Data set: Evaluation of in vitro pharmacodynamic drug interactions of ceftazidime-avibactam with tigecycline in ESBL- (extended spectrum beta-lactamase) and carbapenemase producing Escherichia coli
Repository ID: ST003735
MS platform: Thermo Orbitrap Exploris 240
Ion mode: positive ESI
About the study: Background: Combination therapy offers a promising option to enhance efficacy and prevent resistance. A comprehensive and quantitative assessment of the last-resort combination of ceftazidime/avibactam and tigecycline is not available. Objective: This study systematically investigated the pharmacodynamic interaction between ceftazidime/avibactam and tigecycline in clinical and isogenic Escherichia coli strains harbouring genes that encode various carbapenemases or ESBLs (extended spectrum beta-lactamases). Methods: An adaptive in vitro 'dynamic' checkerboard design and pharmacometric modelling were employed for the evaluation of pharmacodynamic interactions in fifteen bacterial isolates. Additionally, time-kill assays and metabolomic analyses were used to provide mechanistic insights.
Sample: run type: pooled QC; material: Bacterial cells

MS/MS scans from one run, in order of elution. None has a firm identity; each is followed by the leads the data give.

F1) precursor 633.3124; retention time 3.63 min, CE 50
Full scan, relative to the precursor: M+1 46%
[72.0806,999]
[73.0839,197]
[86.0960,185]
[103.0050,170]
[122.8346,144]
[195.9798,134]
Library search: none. No formula scored well. Fragments with one fitting formula: 86.0960 C5H12N+, 72.0806 C4H10N+. Possible markers: 86.0960 (leucine or isoleucine immonium).

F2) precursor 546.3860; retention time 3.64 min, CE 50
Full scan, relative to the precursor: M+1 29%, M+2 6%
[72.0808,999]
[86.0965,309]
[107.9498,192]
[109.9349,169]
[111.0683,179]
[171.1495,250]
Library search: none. No formula scored well. Fragments with one fitting formula: 171.1495 C9H19N2O+, 86.0965 C5H12N+, 72.0808 C4H10N+. Possible markers: 86.0965 (leucine or isoleucine immonium).

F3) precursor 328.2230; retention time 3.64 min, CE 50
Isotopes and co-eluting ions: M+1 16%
[55.0542,51] [C4H7+]
[69.0700,40]
[70.0651,999] [C4H8N+]
[71.0684,24]
[72.0807,542] [C4H10N+]
[86.0964,772] [C5H12N+]
[106.9759,17]
[116.0706,456] [C5H10NO2+]
[158.0970,16]
[169.1337,44] [C9H17N2O+]
[183.1487,26]
[185.1651,203] [C10H21N2O+]
[213.1596,26]
[229.1543,110] [C11H21N2O3+ (C5H9NO lost)]
[M+H]+ of C16H29N3O4; a weak lead is Leu-Val-Pro, CC(C)CC(N)C(=O)NC(C(=O)N1CCCC1C(=O)O)C(C)C or something close to it. Class: Carboxylic acids and derivatives. Confidence 0.52.
Structure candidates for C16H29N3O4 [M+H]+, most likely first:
  0.14 Ile-Val-Pro, CCC(C)C(N)C(=O)NC(C(=O)N1CCCC1C(=O)O)C(C)C
  0.06 Leu-Val-Pro, CC(C)CC(N)C(=O)NC(C(=O)N1CCCC1C(=O)O)C(C)C
  0.06 Val-Ile-Pro, CCC(C)C(NC(=O)C(N)C(C)C)C(=O)N1CCCC1C(=O)O
  0.74 none of these

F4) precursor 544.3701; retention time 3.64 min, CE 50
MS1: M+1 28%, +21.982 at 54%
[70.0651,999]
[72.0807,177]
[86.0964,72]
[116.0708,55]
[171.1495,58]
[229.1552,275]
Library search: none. Tentative formulas, best first: C26H50N5O7+ 0.16. Fragments with one fitting formula: 171.1495 C9H19N2O+, 116.0708 C5H10NO2+, 86.0964 C5H12N+, 72.0807 C4H10N+, 70.0651 C4H8N+. Possible markers: 70.0651 (proline immonium).

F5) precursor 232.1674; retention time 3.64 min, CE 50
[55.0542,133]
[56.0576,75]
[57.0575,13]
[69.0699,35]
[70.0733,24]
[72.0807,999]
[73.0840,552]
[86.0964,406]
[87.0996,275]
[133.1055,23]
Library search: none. No formula scored well. Fragments with one fitting formula: 86.0964 C5H12N+, 72.0807 C4H10N+, 55.0542 C4H7+. Possible markers: 86.0964 (leucine or isoleucine immonium). The spectrum may be mixed.

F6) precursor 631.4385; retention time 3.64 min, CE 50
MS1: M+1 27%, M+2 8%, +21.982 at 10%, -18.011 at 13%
[70.0655,44] [C4H8N+]
[72.0807,999] [C4H10N+]
[86.0963,33]
[118.0859,35]
[171.1492,328] [C9H19N2O+]
[199.1227,31]
[199.1440,161] [C10H19N2O2+]
[217.1551,54] [C10H21N2O3+]
[503.3602,22]
Best ion formula, uncertain: C30H59N6O8+. Class: Polypeptides. Confidence 0.88.
Structure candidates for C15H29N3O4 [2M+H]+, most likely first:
  0.30 CC(C)C(N)C(=O)NC(C(=O)NC(C(=O)O)C(C)C)C(C)C
  0.70 none of these

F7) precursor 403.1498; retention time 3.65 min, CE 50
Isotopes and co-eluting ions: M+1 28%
[68.0493,65] [C4H6N+]
[69.0335,111] [C4H5O+]
[70.0651,999] [C4H8N+]
[71.0492,38]
[85.0286,60] [C4H5O2+]
[86.0961,49] [C5H12N+]
[97.0284,503] [C5H5O2+]
[99.0441,41] [C5H7O2+]
[112.0386,32]
[113.0238,104] [C5H5O3+]
[120.0804,216] [C8H10N+]
[122.0969,35]
[138.0915,47] [C8H12NO+]
[148.0759,55] [C9H10NO+]
[153.9246,30]
[164.0712,68] [C9H10NO2+]
[166.0863,832] [C9H12NO2+]
[179.8113,32]
[210.0762,723] [C10H12NO4+]
[215.1194,30]
[283.9938,31]
[359.1609,77] [C19H23N2O5+ (CO2 lost)]
Best ion formula, uncertain: C20H23N2O7+. Class: Carboxylic acids and derivatives. Confidence 0.74.

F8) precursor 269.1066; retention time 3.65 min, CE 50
[56.0495,157] [C3H6N+]
[70.0651,114] [C4H8N+]
[81.0447,124] [C4H5N2+]
[82.0525,115]
[83.0605,103] [C4H7N2+]
[86.0966,175] [C5H12N+]
[95.0605,174] [C5H7N2+]
[98.0602,424] [C5H8NO+]
[110.0712,938] [C5H8N3+]
[113.1075,85] [C6H13N2+]
[120.0560,126] [C6H6N3+]
[138.1280,89] [C9H16N+]
[148.0870,219] [C8H10N3+]
[165.0772,74] [C7H9N4O+]
[166.0611,75] [C7H8N3O2+]
[166.1233,84] [C10H16NO+]
[183.1489,604]
[193.1088,164] [C9H13N4O+ (C2H4OS lost)]
[196.0909,109] [C9H14N3S+ (C2H3NO2 lost)]
[211.1440,999]
[221.1038,336] [C10H13N4O2+ (CH4S lost)]
[269.1064,376] [C11H17N4O2S+ precursor]
C11H17N4O2S+; most likely C11H16N4O2S as [M+H]+. No structure assigned. Confidence 0.83.
Structure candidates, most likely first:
  0.17 CSCCC1NC(=O)C(Cc2cnc[nH]2)NC1=O as [M+H]+ (in silico)
  0.08 methionylhistidine, CSCCC(N)C(=O)NC(Cc1cnc[nH]1)C(=O)O as [M+H-H2O]+
  0.75 none of these

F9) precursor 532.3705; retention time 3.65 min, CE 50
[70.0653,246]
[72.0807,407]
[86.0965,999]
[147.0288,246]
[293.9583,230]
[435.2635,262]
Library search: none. No formula scored well. Fragments with one fitting formula: 147.0288 C5H7O5+, 86.0965 C5H12N+, 72.0807 C4H10N+, 70.0653 C4H8N+. Possible markers: 86.0965 (leucine or isoleucine immonium), 70.0653 (proline immonium).

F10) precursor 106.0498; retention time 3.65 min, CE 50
[42.0339,115] [C2H4N+ (CH2O2 + H2O lost)]
[48.0640,33]
[60.0443,999] [C2H6NO+ (CH2O2 lost)]
[60.0808,149]
[61.0842,37]
[88.0395,85] [C3H6NO2+ (H2O lost)]
[M+H]+ of C3H7NO3; a weak lead is SERINE, NC(CO)C(=O)O or something close to it. Confidence 0.52.
Structure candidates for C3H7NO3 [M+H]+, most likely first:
  0.42 SERINE, NC(CO)C(=O)O
  0.58 none of these

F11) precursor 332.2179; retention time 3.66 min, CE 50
[56.0495,19]
[58.0651,420] [C3H8N+]
[60.0443,37]
[69.0697,30]
[72.0806,44] [C4H10N+]
[74.0600,63] [C3H8NO+]
[86.0963,295] [C5H12N+]
[91.0542,999] [C7H7+]
[101.0709,34]
[128.1066,22]
[142.1229,21]
[173.1284,107] [C8H17N2O2+]
[187.1441,132] [C9H19N2O2+]
[240.2688,248]
C15H30N3O5+; most likely C15H29N3O5 as [M+H]+. No structure assigned. This scan alone may not settle the call. Confidence 0.92. The spectrum may be mixed.
Structure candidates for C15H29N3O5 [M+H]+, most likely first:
  0.45 Ile-Thr-Val, CCC(C)C(N)C(=O)NC(C(=O)NC(C(=O)O)C(C)C)C(C)O
  0.07 Leu-Thr-Val, CC(C)CC(N)C(=O)NC(C(=O)NC(C(=O)O)C(C)C)C(C)O
  0.48 none of these

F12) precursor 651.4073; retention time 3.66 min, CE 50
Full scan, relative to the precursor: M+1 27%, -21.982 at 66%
[70.0651,125] [C4H8N+]
[72.0807,999] [C4H10N+]
[101.9285,72]
[103.0548,74] [C8H7+]
[120.0807,670] [C8H10N+]
[171.1493,246] [C9H19N2O+]
[177.8457,78]
[211.1442,170] [C11H19N2O2+]
[217.1559,82]
[219.1504,285]
[247.1408,84] [C9H19N4O4+]
[270.1934,272]
[324.0422,74]
C32H55N6O8+; most likely C16H27N3O4 as [2M+H]+. No structure assigned. Another ion of the same compound would help confirm this. Confidence 0.85.

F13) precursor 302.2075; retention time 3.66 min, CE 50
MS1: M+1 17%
[72.0808,123] [C4H10N+]
[75.0552,53] [C2H7N2O+]
[86.0964,999] [C5H12N+]
[132.1024,51] [C6H14NO2+]
[143.1178,380] [C7H15N2O+]
[M+H]+ of C14H27N3O4; a weak lead is Gly-Ile-Ile, CCC(C)C(NC(=O)C(NC(=O)CN)C(C)CC)C(=O)O or something close to it. Class: Carboxylic acids and derivatives. Confidence 0.51.
Structure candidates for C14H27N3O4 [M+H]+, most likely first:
  0.39 Gly-Ile-Ile, CCC(C)C(NC(=O)C(NC(=O)CN)C(C)CC)C(=O)O
  0.08 Gly-Leu-Ile, CCC(C)C(NC(=O)C(CC(C)C)NC(=O)CN)C(=O)O
  0.08 Leu-Gly-Ile, CCC(C)C(NC(=O)CNC(=O)C(N)CC(C)C)C(=O)O
  0.07 Ile-Gly-Ile, CCC(C)C(N)C(=O)NCC(=O)NC(C(=O)O)C(C)CC
  0.06 CC(C)CC(N)C(=O)NCC(=O)NC(CC(C)C)C(=O)O
  0.32 none of these

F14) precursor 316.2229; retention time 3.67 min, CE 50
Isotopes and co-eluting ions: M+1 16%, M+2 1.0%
[55.0542,73] [C4H7+]
[72.0807,999] [C4H10N+]
[171.1492,184] [C9H19N2O+]
[199.1436,18]
[217.1546,30]
Likely CC(C)C(N)C(=O)NC(C(=O)NC(C(=O)O)C(C)C)C(C)C or a close isomer (C15H29N3O4, [M+H]+). Class: Polypeptides. Confidence 0.77.
Structure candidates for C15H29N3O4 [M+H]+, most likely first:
  0.77 CC(C)C(N)C(=O)NC(C(=O)NC(C(=O)O)C(C)C)C(C)C
  0.23 none of these

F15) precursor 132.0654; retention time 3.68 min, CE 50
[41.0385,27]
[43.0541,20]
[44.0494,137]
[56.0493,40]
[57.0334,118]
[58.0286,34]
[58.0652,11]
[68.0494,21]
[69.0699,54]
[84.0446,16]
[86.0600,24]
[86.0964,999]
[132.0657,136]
Composition C5H10NO3+; not identified further. Some main peaks are unassigned, so the spectrum may be mixed. The spectrum may be mixed.

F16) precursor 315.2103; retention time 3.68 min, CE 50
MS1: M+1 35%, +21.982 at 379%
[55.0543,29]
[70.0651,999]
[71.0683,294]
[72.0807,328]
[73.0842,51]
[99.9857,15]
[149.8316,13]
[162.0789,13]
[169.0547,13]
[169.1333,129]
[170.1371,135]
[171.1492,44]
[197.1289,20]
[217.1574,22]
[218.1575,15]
[M+H]+ of C15H27N3O4; a weak lead is Pro-Val-Val, CC(C)C(NC(=O)C(NC(=O)C1CCCN1)C(C)C)C(=O)O or something close to it. What was isolated is the M+1 isotope of that ion. Confidence 0.61.

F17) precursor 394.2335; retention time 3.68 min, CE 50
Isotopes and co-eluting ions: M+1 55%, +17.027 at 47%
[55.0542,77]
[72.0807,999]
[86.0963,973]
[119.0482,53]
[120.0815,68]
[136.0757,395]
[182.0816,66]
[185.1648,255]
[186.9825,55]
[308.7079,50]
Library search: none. No formula scored well. Fragments with one fitting formula: 136.0757 C8H10NO+, 86.0963 C5H12N+, 72.0807 C4H10N+, 55.0542 C4H7+. Possible markers: 136.0757 (tyrosine immonium), 86.0963 (leucine or isoleucine immonium).

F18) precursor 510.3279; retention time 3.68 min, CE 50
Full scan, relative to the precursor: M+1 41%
[55.0543,24]
[70.0650,999] [C4H8N+]
[72.0807,485] [C4H10N+]
[116.0706,210] [C5H10NO2+]
[169.1344,35]
[171.1499,123] [C9H19N2O+]
[199.1443,108] [C10H19N2O2+]
[213.0976,28]
[213.1232,545] [C10H17N2O3+]
[213.1473,39]
[261.2758,20]
[M+H]+ of C25H43N5O6; a weak lead is CC(C)C(N)C(=O)NC(C(=O)NC(C(=O)N1CCCC1C(=O)N1CCCC1C(=O)O)C(C)C)C(C)C or something close to it. Class: Polypeptides. Confidence 0.53.
Structure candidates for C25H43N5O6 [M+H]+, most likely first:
  0.47 CC(C)C(N)C(=O)NC(C(=O)NC(C(=O)N1CCCC1C(=O)N1CCCC1C(=O)O)C(C)C)C(C)C
  0.53 none of these

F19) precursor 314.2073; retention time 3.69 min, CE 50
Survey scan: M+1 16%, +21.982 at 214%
[70.0650,999] [C4H8N+]
[72.0807,117] [C4H10N+]
[169.1335,224] [C9H17N2O+]
[197.1287,35]
[217.1550,22]
[M+H]+ of C15H27N3O4; a weak lead is Pro-Val-Val, CC(C)C(NC(=O)C(NC(=O)C1CCCN1)C(C)C)C(=O)O or something close to it. Confidence 0.67.
Structure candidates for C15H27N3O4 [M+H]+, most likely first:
  0.67 Pro-Val-Val, CC(C)C(NC(=O)C(NC(=O)C1CCCN1)C(C)C)C(=O)O
  0.33 none of these

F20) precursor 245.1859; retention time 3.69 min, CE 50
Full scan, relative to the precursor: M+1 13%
[69.0698,93] [C5H9+]
[70.0651,39]
[86.0963,999] [C5H12N+]
[98.0599,17]
[120.0804,24]
[132.1016,14]
[154.0739,12]
[181.0970,20]
[M+H]+ of C12H24N2O3; a weak lead is H-Leu-Ile-OH, CCC(C)C(NC(=O)C(N)CC(C)C)C(=O)O or something close to it. Class: Carboxylic acids and derivatives. Confidence 0.58.

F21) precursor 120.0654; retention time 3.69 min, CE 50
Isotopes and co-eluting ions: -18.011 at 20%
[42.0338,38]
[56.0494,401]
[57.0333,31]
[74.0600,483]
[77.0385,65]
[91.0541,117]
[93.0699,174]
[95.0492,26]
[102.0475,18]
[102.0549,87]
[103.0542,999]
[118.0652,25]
Composition C4H10NO3+; not identified further.

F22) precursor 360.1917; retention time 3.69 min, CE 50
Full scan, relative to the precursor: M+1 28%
[70.0650,999] [C4H8N+]
[72.0807,35]
[84.0442,17]
[86.0963,84] [C5H12N+]
[98.0598,51] [C5H8NO+]
[102.0549,12]
[116.0705,14]
[120.0806,38]
[126.0552,18]
[166.0862,13]
[215.1398,12]
[217.1335,19]
[263.1391,151] [C14H19N2O3+ (C5H7NO lost)]
[360.1906,11] [C19H26N3O4+ precursor]
Likely Pro-Pro-Phe, O=C(O)C(Cc1ccccc1)NC(=O)C1CCCN1C(=O)C1CCCN1 or a close isomer (C19H25N3O4, [M+H]+). Class: Polypeptides. Confidence 0.73.
Structure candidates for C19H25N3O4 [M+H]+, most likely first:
  0.73 Pro-Pro-Phe, O=C(O)C(Cc1ccccc1)NC(=O)C1CCCN1C(=O)C1CCCN1
  0.27 none of these
